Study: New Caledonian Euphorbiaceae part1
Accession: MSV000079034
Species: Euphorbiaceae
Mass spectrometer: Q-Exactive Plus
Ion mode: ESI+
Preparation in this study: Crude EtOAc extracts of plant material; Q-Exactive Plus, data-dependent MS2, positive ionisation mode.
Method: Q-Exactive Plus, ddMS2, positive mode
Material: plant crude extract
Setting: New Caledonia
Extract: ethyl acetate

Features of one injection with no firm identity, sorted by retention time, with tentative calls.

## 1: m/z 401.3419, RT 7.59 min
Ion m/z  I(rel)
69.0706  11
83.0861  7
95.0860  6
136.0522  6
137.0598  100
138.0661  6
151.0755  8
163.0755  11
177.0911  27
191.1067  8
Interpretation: Small ions: 151.0755 C9H11O2+, 137.0598 C8H9O2+, 95.0860 C7H11+.

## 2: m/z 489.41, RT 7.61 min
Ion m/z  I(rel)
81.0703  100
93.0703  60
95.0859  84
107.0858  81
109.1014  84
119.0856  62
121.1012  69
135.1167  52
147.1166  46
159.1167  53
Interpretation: Small ions: 159.1167 C12H15+, 147.1166 C11H15+, 119.0856 C9H11+, 109.1014 C8H13+, 107.0858 C8H11+, 95.0859 C7H11+, 93.0703 C7H9+, 81.0703 C6H9+.

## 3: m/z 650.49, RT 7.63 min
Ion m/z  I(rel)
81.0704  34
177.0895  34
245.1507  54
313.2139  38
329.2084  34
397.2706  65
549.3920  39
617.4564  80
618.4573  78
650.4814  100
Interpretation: Small ions: 81.0704 C6H9+.

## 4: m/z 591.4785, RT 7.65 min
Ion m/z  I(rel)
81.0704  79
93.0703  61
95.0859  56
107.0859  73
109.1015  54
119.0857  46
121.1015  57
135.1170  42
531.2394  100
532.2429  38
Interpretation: Small ions: 119.0857 C9H11+, 109.1015 C8H13+, 107.0859 C8H11+, 95.0859 C7H11+, 93.0703 C7H9+, 81.0704 C6H9+.

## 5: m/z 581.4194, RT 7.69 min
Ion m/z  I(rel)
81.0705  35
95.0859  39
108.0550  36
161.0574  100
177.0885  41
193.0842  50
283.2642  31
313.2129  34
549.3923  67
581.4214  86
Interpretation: Small ions: 95.0859 C7H11+.

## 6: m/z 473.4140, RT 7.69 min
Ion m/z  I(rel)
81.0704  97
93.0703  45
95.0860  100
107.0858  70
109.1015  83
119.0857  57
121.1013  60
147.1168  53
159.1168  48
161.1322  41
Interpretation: Small ions: 161.1322 C12H17+, 159.1168 C12H15+, 147.1168 C11H15+, 119.0857 C9H11+, 109.1015 C8H13+, 107.0858 C8H11+, 95.0860 C7H11+, 93.0703 C7H9+, 81.0704 C6H9+.

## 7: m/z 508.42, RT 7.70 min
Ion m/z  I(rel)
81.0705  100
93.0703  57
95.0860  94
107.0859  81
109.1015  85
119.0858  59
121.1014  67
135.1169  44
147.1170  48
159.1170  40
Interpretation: Small ions: 159.1170 C12H15+, 147.1170 C11H15+, 119.0858 C9H11+, 109.1015 C8H13+, 107.0859 C8H11+, 95.0860 C7H11+, 93.0703 C7H9+.

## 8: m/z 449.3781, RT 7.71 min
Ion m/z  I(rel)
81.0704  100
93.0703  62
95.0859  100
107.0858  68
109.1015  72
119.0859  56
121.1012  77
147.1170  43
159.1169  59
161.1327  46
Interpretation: Small ions: 161.1327 C12H17+, 159.1169 C12H15+, 147.1170 C11H15+, 119.0859 C9H11+, 109.1015 C8H13+, 107.0858 C8H11+, 95.0859 C7H11+, 93.0703 C7H9+, 81.0704 C6H9+.

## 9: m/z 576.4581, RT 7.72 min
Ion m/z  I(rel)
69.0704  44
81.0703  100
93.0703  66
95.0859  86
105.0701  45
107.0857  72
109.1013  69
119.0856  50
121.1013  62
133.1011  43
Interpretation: Small ions: 133.1011 C10H13+, 119.0856 C9H11+, 109.1013 C8H13+, 107.0857 C8H11+, 105.0701 C8H9+, 95.0859 C7H11+, 93.0703 C7H9+, 81.0703 C6H9+, 69.0704 C5H9+.

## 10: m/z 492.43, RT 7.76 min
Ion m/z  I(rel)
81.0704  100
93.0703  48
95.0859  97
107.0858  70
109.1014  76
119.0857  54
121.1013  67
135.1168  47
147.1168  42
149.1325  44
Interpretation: Small ions: 149.1325 C11H17+, 147.1168 C11H15+, 119.0857 C9H11+, 109.1014 C8H13+, 107.0858 C8H11+, 95.0859 C7H11+, 93.0703 C7H9+, 81.0704 C6H9+.

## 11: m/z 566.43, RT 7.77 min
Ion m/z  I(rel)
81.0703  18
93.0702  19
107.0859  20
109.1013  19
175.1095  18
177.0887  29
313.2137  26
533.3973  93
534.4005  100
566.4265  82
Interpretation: Small ions: 109.1013 C8H13+, 107.0859 C8H11+, 93.0702 C7H9+, 81.0703 C6H9+.

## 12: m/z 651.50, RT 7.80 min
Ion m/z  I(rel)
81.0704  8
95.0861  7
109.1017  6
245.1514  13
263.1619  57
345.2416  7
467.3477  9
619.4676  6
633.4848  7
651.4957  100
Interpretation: Small ions: 109.1017 C8H13+, 95.0861 C7H11+, 81.0704 C6H9+.

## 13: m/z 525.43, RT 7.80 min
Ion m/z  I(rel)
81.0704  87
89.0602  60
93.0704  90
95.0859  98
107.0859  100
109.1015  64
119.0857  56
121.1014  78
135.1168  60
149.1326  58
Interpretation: Small ions: 149.1326 C11H17+, 119.0857 C9H11+, 109.1015 C8H13+, 107.0859 C8H11+, 95.0859 C7H11+, 93.0704 C7H9+, 89.0602 C4H9O2+, 81.0704 C6H9+.

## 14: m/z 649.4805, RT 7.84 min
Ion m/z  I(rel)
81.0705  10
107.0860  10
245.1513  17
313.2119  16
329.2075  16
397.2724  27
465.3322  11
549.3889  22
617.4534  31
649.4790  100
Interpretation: Small ions: 107.0860 C8H11+.

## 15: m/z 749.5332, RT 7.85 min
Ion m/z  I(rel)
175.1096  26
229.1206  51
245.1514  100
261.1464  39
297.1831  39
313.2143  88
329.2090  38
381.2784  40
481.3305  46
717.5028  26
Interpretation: Unassigned.

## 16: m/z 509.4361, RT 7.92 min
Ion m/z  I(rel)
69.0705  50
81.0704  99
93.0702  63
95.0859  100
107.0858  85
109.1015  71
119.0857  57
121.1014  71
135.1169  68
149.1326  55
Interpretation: Small ions: 149.1326 C11H17+, 119.0857 C9H11+, 109.1015 C8H13+, 107.0858 C8H11+, 95.0859 C7H11+, 93.0702 C7H9+, 81.0704 C6H9+.

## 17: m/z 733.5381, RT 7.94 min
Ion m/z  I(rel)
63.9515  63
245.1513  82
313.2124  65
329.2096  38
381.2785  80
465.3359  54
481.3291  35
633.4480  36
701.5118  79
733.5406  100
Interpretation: No confident match or formula.

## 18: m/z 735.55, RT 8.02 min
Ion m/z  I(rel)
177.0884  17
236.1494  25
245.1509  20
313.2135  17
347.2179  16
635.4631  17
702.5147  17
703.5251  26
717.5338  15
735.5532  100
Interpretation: No confident match or formula.

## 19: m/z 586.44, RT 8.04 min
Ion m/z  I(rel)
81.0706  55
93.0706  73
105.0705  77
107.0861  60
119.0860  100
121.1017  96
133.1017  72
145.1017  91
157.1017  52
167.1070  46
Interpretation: Small ions: 167.1070 C10H15O2+, 157.1017 C12H13+, 145.1017 C11H13+, 133.1017 C10H13+, 119.0860 C9H11+.

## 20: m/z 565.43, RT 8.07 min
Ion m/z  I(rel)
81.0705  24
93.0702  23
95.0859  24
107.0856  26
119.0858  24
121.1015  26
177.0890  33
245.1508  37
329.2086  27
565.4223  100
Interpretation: Small ions: 119.0858 C9H11+, 107.0856 C8H11+, 95.0859 C7H11+, 93.0702 C7H9+.

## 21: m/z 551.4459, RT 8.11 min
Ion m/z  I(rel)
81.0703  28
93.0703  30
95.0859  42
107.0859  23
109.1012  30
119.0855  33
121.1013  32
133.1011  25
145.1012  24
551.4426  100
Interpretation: Small ions: 145.1012 C11H13+, 133.1011 C10H13+, 119.0855 C9H11+, 109.1012 C8H13+, 107.0859 C8H11+, 95.0859 C7H11+, 93.0703 C7H9+, 81.0703 C6H9+.

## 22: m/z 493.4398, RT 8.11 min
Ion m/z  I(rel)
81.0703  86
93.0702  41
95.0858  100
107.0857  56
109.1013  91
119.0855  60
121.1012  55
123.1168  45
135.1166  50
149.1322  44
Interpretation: Small ions: 149.1322 C11H17+, 123.1168 C9H15+, 119.0855 C9H11+, 109.1013 C8H13+, 107.0857 C8H11+, 95.0858 C7H11+, 93.0702 C7H9+, 81.0703 C6H9+.

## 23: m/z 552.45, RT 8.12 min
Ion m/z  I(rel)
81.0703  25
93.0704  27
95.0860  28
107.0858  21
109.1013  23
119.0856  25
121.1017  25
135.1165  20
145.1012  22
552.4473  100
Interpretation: Small ions: 145.1012 C11H13+, 119.0856 C9H11+, 109.1013 C8H13+, 107.0858 C8H11+, 95.0860 C7H11+, 93.0704 C7H9+, 81.0703 C6H9+.

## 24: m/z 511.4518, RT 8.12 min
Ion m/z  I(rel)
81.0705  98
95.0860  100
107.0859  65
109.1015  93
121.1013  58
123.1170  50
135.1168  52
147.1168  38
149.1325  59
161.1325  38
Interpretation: Small ions: 161.1325 C12H17+, 149.1325 C11H17+, 147.1168 C11H15+, 123.1170 C9H15+, 109.1015 C8H13+, 107.0859 C8H11+, 95.0860 C7H11+.

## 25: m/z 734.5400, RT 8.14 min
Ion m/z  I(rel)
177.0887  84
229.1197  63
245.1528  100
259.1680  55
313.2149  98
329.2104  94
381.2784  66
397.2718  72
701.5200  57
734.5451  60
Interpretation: Unassigned.

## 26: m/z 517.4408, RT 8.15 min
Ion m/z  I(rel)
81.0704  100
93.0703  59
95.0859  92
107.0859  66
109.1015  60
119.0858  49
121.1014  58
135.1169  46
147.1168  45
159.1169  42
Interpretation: Small ions: 159.1169 C12H15+, 147.1168 C11H15+, 119.0858 C9H11+, 109.1015 C8H13+, 107.0859 C8H11+, 95.0859 C7H11+, 93.0703 C7H9+, 81.0704 C6H9+.

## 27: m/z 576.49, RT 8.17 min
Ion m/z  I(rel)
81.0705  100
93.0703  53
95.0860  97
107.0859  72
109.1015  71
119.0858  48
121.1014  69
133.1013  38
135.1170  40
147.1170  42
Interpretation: Small ions: 147.1170 C11H15+, 133.1013 C10H13+, 119.0858 C9H11+, 109.1015 C8H13+, 107.0859 C8H11+, 95.0860 C7H11+, 93.0703 C7H9+.

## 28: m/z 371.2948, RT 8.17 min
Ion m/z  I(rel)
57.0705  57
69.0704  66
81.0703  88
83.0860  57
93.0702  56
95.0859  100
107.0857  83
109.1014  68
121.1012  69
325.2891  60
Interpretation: Small ions: 109.1014 C8H13+, 107.0857 C8H11+, 95.0859 C7H11+, 93.0702 C7H9+, 83.0860 C6H11+, 81.0703 C6H9+.

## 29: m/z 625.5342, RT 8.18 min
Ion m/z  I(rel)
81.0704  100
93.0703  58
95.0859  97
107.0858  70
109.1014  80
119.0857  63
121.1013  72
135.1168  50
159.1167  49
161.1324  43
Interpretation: Small ions: 161.1324 C12H17+, 159.1167 C12H15+, 119.0857 C9H11+, 109.1014 C8H13+, 107.0858 C8H11+, 95.0859 C7H11+, 93.0703 C7H9+, 81.0704 C6H9+.

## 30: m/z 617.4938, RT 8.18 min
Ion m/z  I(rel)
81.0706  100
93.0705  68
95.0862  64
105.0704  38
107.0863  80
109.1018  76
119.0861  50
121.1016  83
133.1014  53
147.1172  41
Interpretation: Small ions: 147.1172 C11H15+, 133.1014 C10H13+, 119.0861 C9H11+, 105.0704 C8H9+.

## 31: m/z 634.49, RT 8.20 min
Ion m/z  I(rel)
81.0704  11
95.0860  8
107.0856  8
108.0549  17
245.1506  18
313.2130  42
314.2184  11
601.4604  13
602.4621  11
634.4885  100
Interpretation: Small ions: 107.0856 C8H11+, 95.0860 C7H11+, 81.0704 C6H9+.

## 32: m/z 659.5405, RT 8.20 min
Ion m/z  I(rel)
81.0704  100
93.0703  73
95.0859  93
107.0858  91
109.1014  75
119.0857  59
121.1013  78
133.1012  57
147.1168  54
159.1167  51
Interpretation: Small ions: 159.1167 C12H15+, 147.1168 C11H15+, 133.1012 C10H13+, 119.0857 C9H11+, 109.1014 C8H13+, 107.0858 C8H11+, 95.0859 C7H11+, 93.0703 C7H9+, 81.0704 C6H9+.

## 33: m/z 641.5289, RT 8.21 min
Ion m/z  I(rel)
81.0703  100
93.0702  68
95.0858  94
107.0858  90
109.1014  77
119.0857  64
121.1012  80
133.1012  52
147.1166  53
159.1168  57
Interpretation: Small ions: 159.1168 C12H15+, 147.1166 C11H15+, 133.1012 C10H13+, 119.0857 C9H11+, 109.1014 C8H13+, 107.0858 C8H11+, 95.0858 C7H11+, 93.0702 C7H9+, 81.0703 C6H9+.

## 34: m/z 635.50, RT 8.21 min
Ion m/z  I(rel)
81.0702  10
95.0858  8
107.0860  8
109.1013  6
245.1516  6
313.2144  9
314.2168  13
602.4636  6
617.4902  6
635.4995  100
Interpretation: Small ions: 109.1013 C8H13+, 107.0860 C8H11+, 95.0858 C7H11+, 81.0702 C6H9+.
